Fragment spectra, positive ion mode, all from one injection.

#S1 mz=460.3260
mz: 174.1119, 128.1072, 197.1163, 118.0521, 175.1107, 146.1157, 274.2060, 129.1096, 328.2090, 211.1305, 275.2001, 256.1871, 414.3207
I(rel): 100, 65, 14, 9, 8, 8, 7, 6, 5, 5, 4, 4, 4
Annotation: Ion formula probably C24H46NO7+. (p = 0.66). Observed at 4.6 min.
Fragment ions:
  128.1072 C7H14NO+
  174.1119 C8H16NO3+
  175.1107 C12H15O+
  197.1163 C11H17O3+
  414.3207 C23H44NO5+

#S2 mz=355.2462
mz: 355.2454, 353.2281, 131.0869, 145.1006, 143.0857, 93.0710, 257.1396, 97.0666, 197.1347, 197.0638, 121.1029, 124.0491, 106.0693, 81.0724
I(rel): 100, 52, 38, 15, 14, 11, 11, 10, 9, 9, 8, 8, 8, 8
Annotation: Ion formula probably C20H35O5+. A better scan would help confirm this. Observed at 4.7 min.

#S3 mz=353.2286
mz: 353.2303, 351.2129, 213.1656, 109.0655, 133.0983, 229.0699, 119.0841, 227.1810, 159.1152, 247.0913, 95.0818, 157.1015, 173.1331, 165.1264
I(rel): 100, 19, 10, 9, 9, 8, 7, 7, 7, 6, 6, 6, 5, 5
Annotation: Ion formula probably C18H34NaO5+. A better scan would help confirm this. Observed at 4.7 min.

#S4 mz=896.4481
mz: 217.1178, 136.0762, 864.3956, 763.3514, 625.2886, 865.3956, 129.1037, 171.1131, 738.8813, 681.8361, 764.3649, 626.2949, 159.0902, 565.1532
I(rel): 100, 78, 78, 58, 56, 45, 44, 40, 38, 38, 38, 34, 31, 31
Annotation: Low-mass fragments fit 136.0762 C8H10NO+. Possible markers: 136.0762 (tyrosine immonium). Observed at 4.9 min.

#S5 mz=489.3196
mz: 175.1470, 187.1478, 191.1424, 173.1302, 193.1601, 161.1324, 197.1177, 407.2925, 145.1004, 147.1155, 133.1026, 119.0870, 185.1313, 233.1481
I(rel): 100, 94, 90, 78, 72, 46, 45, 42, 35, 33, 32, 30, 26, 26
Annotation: Ion C29H45O6+, likely [M+H]+ of C29H44O6; structure open. Observed at 5.0 min.

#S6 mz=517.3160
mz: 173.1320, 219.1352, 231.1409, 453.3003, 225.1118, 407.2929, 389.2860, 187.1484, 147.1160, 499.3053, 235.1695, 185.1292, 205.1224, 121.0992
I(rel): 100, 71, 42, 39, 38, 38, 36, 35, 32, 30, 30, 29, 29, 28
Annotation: Ion C30H45O7+, likely [M+H]+ of C30H44O7; structure open. Observed at 5.1 min.

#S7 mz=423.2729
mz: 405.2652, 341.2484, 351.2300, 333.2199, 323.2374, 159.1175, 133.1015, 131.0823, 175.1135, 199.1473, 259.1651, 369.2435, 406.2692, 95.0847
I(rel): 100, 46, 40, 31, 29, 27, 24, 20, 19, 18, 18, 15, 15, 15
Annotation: Ion formula C24H39O6+; adduct and structure open. Observed at 5.1 min.

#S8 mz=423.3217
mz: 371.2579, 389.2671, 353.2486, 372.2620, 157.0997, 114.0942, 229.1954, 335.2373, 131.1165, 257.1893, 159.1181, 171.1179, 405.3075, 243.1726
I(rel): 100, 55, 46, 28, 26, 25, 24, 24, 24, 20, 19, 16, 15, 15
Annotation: No annotation. Observed at 5.2 min.

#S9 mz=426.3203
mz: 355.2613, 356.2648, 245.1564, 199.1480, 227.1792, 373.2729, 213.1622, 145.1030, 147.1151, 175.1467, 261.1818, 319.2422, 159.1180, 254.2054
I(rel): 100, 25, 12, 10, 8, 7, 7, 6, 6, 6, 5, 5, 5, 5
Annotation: Tentatively cholic acid, CC(CCC(=O)O)C1CCC2C3C(O)CC4CC(O)CCC4(C)C3CC(O)C12C or a related isomer (C24H40O5, [M+NH4]+). A better scan would help confirm this. (p = 0.65). Observed at 5.2 min.
Possible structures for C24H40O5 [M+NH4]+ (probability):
  9% Muricholic acid, CC(CCC(=O)O)C1CCC2C3C(O)C(O)C4CC(O)CCC4(C)C3CCC12C
  9% cholic acid, CC(CCC(=O)O)C1CCC2C3C(O)CC4CC(O)CCC4(C)C3CC(O)C12C
  3% CC(C(=O)O)C(C)C1CCC2C3C(O)CC4CC(O)CCC4(C)C3CC(O)C12C
  79% other
Fragment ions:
  199.1480 C15H19+
  227.1792 C17H23+
  355.2613 C24H35O2+
  373.2729 C24H37O3+

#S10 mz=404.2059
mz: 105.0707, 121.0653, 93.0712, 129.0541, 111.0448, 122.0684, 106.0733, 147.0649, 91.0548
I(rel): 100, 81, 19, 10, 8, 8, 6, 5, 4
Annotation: Ion formula probably C22H30NO6+. A better scan would help confirm this. (p = 0.74). Observed at 5.3 min.
Fragment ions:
  91.0548 C7H7+
  105.0707 C8H9+
  111.0448 C6H7O2+
  121.0653 C8H9O+
  129.0541 C6H9O3+
  147.0649 C6H11O4+

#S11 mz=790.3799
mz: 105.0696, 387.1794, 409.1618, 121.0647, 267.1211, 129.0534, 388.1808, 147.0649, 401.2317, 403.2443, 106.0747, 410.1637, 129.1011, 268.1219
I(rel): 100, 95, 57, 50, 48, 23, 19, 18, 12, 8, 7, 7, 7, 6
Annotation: Ion formula probably C44H56NO12+. This ion alone may not settle the call. (p = 0.54). Observed at 5.3 min.
Fragment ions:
  105.0696 C8H9+
  121.0647 C8H9O+
  147.0649 C6H11O4+
  387.1794 C22H27O6+
  401.2317 C24H33O5+

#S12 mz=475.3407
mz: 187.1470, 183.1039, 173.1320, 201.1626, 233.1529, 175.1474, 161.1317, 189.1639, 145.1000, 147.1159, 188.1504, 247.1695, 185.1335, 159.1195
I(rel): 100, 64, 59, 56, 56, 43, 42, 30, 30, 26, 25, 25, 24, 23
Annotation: Ion C29H47O5+, likely [M+H]+ of C29H46O5; structure open. (p = 0.87). Observed at 5.3 min.
Fragment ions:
  147.1159 C11H15+
  161.1317 C12H17+
  173.1320 C13H17+
  175.1474 C13H19+
  187.1470 C14H19+
  189.1639 C14H21+
  201.1626 C15H21+
  233.1529 C15H21O2+
  247.1695 C16H23O2+

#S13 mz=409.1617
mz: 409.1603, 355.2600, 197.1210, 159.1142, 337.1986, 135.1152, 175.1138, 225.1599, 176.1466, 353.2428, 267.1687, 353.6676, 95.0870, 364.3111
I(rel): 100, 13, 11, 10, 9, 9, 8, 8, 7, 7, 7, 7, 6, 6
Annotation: Ion formula probably C22H26NaO6+. A better scan would help confirm this. Observed at 5.3 min.

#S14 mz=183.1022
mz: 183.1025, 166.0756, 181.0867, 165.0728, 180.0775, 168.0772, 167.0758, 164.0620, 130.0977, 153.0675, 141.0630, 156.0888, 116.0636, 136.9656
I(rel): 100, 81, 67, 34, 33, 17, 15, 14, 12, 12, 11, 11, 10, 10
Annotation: Neutral losses: NH3 to 166.0756. Observed at 5.3 min.

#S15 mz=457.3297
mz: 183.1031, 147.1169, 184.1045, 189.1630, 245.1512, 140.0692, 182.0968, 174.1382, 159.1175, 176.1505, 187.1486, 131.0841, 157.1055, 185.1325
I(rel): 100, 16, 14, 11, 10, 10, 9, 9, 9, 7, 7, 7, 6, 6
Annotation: Ion formula probably C29H45O4+. Observed at 5.4 min.

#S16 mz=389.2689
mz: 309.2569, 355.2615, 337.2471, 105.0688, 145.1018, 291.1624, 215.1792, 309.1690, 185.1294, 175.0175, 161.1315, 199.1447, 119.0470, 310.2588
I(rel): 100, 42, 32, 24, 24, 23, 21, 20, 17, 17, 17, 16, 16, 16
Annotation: Ion formula probably C24H37O4+. A better scan would help confirm this. Observed at 5.6 min.

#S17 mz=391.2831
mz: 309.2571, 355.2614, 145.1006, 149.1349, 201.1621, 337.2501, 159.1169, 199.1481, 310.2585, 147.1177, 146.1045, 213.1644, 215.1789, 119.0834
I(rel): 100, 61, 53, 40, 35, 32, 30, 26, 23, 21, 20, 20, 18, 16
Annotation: [M+H]+ of C24H38O4; best candidate, uncertain: 12-Ketolithocholic acid, CC(CCC(=O)O)C1CCC2C3CCC4CC(O)CCC4(C)C3CC(=O)C12C. (p = 0.54). Observed at 5.7 min.
Possible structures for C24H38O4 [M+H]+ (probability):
  54% 12-Ketolithocholic acid, CC(CCC(=O)O)C1CCC2C3CCC4CC(O)CCC4(C)C3CC(=O)C12C
  5% CC(CC(O)C(=O)O)C1CCC2C3CCC4CCCCC4(C)C3CC(=O)C12C
  4% 7beta-Hydroxy-12-oxo-5beta-cholan-24-oic Acid, CC(CCC(=O)O)C1CCC2C3C(O)CC4CCCCC4(C)C3CC(=O)C12C
  37% other
Fragment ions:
  145.1006 C11H13+
  159.1169 C12H15+
  199.1481 C15H19+
  213.1644 C16H21+
  215.1789 C16H23+
  309.2571 C23H33+
  355.2614 C24H35O2+

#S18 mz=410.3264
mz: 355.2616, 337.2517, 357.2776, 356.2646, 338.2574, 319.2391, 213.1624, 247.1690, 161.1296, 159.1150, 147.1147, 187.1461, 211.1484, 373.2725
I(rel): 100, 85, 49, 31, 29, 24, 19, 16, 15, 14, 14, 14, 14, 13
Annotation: Ion formula C24H44NO4+; adduct and structure open. A better scan would help confirm this. Some main peaks are unassigned, so the spectrum may be mixed. Observed at 6.0 min.

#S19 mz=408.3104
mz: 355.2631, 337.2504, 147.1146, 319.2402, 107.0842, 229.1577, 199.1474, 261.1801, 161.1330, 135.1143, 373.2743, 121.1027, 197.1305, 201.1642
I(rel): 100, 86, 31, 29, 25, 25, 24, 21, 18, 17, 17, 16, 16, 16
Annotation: Tentatively 7alpha-hydroxy-3-oxo-5beta-cholan-24-oate, CC(CCC(=O)O)C1CCC2C3C(O)CC4CC(=O)CCC4(C)C3CCC12C or a related isomer (C24H38O4, [M+NH4]+). Observed at 6.0 min.

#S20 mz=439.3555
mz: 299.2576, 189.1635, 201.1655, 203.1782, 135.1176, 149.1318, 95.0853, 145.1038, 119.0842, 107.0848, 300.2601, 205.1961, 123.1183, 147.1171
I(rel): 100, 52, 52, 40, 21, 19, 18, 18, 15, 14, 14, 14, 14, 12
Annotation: Ion formula C30H47O2+; adduct and structure open. A better scan would help confirm this. Observed at 6.1 min.

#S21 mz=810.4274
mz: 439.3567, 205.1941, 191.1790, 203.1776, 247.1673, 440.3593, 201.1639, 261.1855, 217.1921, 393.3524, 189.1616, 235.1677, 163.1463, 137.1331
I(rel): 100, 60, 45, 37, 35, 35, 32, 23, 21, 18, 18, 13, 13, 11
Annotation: Ion formula probably C41H64NO15+. A better scan would help confirm this. (p = 0.69). Observed at 6.1 min.
Possible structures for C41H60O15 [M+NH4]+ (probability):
  22% Betavulgaroside II, CC1(C)CCC2(C(=O)O)CCC3(C)C(=CCC4C5(C)CCC(OC6OC(C(=O)O)C7OC(O)(C(=O)O)C(OCC(=O)O)OC7C6O)C(C)(C)C5CCC43C)C2C1
  3% C=C1CCC2(C(=O)O)CCC3(C)C(=CCC4C5(C)CCC(OC6OC(C(=O)O)C(O)C(O)C6OC6OC(C(=O)O)C(O)C(O)C6O)C(C)(C)C5CCC43C)C2C1 (in silico)
  75% other
Fragment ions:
  137.1331 C10H17+
  191.1790 C14H23+
  201.1639 C15H21+
  205.1941 C15H25+
  261.1855 C17H25O2+
  393.3524 C29H45+
  439.3567 C30H47O2+

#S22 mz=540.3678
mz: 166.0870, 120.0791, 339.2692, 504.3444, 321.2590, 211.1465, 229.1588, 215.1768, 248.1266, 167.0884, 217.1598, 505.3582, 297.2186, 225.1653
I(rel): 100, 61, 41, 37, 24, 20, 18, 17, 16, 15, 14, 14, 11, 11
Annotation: Ion formula C33H50NO5+; adduct and structure open. A better scan would help confirm this. Observed at 6.3 min.

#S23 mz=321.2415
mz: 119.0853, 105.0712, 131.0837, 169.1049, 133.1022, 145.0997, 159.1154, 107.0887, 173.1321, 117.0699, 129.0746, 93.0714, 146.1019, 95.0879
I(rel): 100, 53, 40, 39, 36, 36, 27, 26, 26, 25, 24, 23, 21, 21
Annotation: Ion formula C20H33O3+; adduct and structure open. Observed at 6.4 min.

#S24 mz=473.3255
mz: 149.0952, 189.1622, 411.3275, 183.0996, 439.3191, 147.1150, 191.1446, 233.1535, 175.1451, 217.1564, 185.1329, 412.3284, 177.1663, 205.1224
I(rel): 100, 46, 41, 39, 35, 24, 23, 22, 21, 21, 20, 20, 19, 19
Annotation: Ion formula probably C29H45O5+. A better scan would help confirm this. Observed at 6.4 min.

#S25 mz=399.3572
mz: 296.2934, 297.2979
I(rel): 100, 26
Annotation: Likely pendecamaine, CCCCCCCCCCCCCCCC(=O)NCCC[N+](C)(C)CC(=O)[O-] or a close isomer (C23H46N2O3, [M+H]+). A better scan would help confirm this. (p = 0.76). Observed at 6.5 min.
Possible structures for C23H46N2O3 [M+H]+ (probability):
  76% pendecamaine, CCCCCCCCCCCCCCCC(=O)NCCC[N+](C)(C)CC(=O)[O-]
  24% other
Fragment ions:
  296.2934 C19H38NO+

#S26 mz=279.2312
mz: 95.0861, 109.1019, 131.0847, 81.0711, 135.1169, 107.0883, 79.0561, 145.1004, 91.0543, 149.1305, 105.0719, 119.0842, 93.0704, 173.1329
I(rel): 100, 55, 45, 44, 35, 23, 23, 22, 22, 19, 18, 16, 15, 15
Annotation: Ion formula C18H31O2+; adduct and structure open. A better scan would help confirm this. (p = 0.98). Observed at 6.5 min.
Fragment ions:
  91.0543 C7H7+
  93.0704 C7H9+
  95.0861 C7H11+
  109.1019 C8H13+
  131.0847 C10H11+
  135.1169 C10H15+
  145.1004 C11H13+

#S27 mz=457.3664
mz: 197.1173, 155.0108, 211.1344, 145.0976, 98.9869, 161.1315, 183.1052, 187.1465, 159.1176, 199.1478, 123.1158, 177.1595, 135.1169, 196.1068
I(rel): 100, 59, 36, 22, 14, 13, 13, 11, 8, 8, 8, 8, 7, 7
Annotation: Ion formula C30H49O3+; adduct and structure open. Observed at 6.5 min.

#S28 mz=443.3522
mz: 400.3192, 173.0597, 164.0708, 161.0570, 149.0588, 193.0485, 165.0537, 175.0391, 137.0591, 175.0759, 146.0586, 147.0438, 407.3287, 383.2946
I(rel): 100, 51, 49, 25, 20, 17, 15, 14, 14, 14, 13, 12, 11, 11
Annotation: Ion formula probably C29H47O3+. A better scan would help confirm this. Some main peaks are unassigned, so the spectrum may be mixed. Observed at 6.6 min.

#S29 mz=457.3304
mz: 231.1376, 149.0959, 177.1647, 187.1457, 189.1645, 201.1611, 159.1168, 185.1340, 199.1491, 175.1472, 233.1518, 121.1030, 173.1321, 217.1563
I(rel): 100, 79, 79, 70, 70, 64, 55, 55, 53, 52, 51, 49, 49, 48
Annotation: Ion C29H45O4+, likely [M+H]+ of C29H44O4; structure open. (p = 0.83). Observed at 6.6 min.
Possible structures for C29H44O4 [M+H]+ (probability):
  11% 30-Norhederagenin, C=C1CCC2(C(=O)O)CCC3(C)C(=CCC4C5(C)CCC(O)C(C)(CO)C5CCC43C)C2C1
  4% CC(C)=CCCC1=C2C(CC3(C)C2CC(O)C2C4(C)CCC(O)C(C)C4CCC23C)OC1=O
  85% other
Fragment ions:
  149.0959 C10H13O+
  159.1168 C12H15+
  173.1321 C13H17+
  175.1472 C13H19+
  189.1645 C14H21+
  231.1376 C15H19O2+

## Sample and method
Source: Mus musculus
Acquired on: impact
Material: caecum tissue
Extract: methanol-water (1:1)
Health: healthy
Method: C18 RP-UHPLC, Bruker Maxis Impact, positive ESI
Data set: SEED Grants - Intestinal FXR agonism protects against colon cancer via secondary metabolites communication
Tags: SEED Grants, Mouse, GNPS, Metabolomics
